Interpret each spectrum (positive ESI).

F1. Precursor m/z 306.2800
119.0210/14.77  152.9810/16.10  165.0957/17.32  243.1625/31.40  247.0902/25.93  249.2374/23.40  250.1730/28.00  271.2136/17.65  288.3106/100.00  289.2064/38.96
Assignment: Tentative composition C20H36NO+. Much of the strong signal is not assigned to this ion. Eluted at 43.8 min.

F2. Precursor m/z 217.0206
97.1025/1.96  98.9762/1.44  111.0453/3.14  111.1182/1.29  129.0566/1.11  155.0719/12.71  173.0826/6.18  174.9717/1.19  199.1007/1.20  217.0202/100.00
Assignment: No confident match or formula. Eluted at 39.9 min.

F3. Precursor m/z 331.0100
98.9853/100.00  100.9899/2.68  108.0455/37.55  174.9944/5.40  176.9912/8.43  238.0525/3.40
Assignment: Ranked ion formulas (unconfirmed): C7H13N2O9P2+ (score 0.56, explains 62%). If C7H13N2O9P2+: fragment formulas: 174.9944 C2H9O5P2+, 108.0455 C6H6NO+, 98.9853 H4O4P+. Eluted at 42.6 min.

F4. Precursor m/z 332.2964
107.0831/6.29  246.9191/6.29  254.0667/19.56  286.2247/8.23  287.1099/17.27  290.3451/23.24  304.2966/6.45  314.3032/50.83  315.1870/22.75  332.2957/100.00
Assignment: Fragments with one fitting formula: 107.0831 C3H11N2O2+. Eluted at 43.6 min.

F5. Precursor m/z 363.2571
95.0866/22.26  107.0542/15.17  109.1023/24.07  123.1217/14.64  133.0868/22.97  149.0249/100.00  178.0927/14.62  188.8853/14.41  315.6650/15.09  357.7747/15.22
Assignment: Fragments with one fitting formula: 109.1023 C8H13+, 95.0866 C7H11+. Eluted at 41.8 min.

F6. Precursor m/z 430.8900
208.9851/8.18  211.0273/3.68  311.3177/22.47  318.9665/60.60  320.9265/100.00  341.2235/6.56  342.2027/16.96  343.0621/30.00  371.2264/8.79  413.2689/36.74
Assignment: Reads as inorganic or metal-containing ion. A better scan would help confirm this. Eluted at 39.6 min.

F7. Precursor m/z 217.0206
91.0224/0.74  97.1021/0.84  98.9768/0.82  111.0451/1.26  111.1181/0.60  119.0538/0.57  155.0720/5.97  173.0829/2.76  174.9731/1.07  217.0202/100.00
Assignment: Unassigned. Eluted at 43.1 min.

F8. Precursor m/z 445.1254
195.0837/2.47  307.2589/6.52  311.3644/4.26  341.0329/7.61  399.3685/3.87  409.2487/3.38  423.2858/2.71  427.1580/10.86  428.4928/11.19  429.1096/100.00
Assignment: Ranked ion formulas (unconfirmed): C21H21N2O9+ (score 0.10, explains 29%). Eluted at 39.6 min.

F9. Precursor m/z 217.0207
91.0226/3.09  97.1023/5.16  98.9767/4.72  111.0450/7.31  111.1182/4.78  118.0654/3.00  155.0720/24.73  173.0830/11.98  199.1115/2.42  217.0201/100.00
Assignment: No confident match or formula. Eluted at 40.9 min.

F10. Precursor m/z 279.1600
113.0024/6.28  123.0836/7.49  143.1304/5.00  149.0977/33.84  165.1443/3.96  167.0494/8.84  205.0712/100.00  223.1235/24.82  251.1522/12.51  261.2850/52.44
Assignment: Ion formula C16H23O4+; adduct and structure open. A better scan would help confirm this. Much of the strong signal is not assigned to this ion. Eluted at 42.7 min.

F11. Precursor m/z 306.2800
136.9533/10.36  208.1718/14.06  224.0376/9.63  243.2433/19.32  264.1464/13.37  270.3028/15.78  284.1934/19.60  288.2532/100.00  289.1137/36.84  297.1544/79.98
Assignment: Tentative composition C20H36NO+. Much of the strong signal is not assigned to this ion. Eluted at 40.4 min.

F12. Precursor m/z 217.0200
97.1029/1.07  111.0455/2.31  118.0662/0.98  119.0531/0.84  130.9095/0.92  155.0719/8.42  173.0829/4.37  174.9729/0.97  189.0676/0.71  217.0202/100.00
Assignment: Unknown. Eluted at 42.0 min.

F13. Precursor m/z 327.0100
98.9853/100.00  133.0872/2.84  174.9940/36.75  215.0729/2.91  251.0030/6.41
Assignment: Tentative composition C9H19Cl3O4P+. Eluted at 44.1 min.
Structure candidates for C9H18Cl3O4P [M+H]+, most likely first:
- Tris(2-chloropropyl) phosphate, CC(Cl)COP(=O)(OCC(C)Cl)OCC(C)Cl 39%
- Tris(1-chloro-2-propyl)phosphate, CC(CCl)OP(=O)(OC(C)CCl)OC(C)CCl 17%
- bis(1-chloropropan-2-yl) 2-chloropropyl phosphate, CC(Cl)COP(=O)(OC(C)CCl)OC(C)CCl 6%
- 1-chloropropan-2-yl bis(2-chloropropyl) phosphate, CC(Cl)COP(=O)(OCC(C)Cl)OC(C)CCl 4%
- Tris(3-chloropropyl) phosphate, O=P(OCCCCl)(OCCCCl)OCCCCl 4%
- not listed 30%

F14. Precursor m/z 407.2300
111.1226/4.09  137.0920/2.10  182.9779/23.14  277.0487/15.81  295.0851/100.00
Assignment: Ion formula C20H39O4S2+; adduct and structure open. A better scan would help confirm this. Much of the strong signal is not assigned to this ion. Eluted at 40.6 min.

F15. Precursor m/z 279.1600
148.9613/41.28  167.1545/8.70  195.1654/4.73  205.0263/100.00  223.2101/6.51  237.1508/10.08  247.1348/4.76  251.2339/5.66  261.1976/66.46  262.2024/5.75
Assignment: Ion formula C16H23O4+; adduct and structure open. A better scan would help confirm this. Much of the strong signal is not assigned to this ion. Eluted at 41.5 min.

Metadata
Species: Mus musculus
MS platform: LTQ Orbitrap Velos
Preparation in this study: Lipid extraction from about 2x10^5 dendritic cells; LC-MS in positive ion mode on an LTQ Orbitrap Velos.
Material: dendritic cells
Method: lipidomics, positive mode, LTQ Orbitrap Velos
Time: 8 h
Treatment: West Nile virus wild type (WNV-NY)
Study: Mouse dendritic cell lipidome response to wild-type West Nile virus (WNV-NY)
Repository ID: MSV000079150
